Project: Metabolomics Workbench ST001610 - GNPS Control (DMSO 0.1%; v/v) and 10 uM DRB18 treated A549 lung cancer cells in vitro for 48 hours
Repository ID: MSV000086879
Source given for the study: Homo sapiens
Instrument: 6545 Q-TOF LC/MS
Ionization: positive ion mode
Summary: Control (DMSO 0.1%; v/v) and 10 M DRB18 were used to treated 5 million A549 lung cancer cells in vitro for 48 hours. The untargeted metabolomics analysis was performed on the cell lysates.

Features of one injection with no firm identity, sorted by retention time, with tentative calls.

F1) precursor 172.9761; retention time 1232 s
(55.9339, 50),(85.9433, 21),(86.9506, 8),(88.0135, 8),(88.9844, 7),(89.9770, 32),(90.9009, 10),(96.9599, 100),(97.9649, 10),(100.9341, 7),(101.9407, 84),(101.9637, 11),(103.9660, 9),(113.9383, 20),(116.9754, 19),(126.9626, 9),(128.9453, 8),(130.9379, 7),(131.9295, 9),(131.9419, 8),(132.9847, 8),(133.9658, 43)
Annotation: Reads as inorganic or metal-containing ion. Confidence 0.80.

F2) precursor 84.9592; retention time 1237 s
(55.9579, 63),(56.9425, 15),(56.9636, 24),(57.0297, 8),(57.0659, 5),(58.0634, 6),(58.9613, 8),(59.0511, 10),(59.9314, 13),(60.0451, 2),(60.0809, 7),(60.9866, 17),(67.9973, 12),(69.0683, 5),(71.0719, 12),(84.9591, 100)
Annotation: Reads as inorganic or metal-containing ion. Confidence 0.80.

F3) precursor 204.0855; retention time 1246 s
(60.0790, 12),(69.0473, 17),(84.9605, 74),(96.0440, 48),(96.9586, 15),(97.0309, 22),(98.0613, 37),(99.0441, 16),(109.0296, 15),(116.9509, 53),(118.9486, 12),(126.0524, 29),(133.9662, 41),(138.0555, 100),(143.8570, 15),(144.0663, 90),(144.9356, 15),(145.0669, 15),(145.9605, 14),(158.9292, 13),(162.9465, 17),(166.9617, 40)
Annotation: [M+H-H2O]+ of C8H15NO6; a weak lead is N-acetylglucosamine, CC(=O)NC1C(O)OC(CO)C(O)C1O or something close to it. Much of the strong signal is not assigned to this ion.

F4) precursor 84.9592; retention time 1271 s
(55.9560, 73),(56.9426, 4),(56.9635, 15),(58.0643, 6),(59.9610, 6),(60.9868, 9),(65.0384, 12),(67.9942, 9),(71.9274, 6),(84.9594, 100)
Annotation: Reads as inorganic or metal-containing ion. Confidence 0.80.

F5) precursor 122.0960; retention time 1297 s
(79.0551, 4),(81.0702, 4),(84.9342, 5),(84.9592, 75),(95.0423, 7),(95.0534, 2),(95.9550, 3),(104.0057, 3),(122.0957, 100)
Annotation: Best ion formula, uncertain: C8H12N+.

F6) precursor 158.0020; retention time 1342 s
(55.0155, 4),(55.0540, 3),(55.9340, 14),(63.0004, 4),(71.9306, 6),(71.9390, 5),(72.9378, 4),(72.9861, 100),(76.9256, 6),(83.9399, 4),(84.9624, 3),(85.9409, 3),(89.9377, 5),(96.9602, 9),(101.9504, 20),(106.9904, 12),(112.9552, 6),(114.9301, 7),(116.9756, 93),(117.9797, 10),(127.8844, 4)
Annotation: Reads as inorganic or metal-containing ion. Confidence 0.80.

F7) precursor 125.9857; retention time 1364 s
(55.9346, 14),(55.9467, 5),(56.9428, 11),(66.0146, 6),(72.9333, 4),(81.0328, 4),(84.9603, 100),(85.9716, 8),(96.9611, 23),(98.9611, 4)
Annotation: Reads as inorganic or metal-containing ion. Confidence 0.80.

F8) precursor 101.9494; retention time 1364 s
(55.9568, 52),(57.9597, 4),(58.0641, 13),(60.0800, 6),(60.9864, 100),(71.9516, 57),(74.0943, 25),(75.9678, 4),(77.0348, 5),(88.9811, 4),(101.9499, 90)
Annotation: Unassigned.
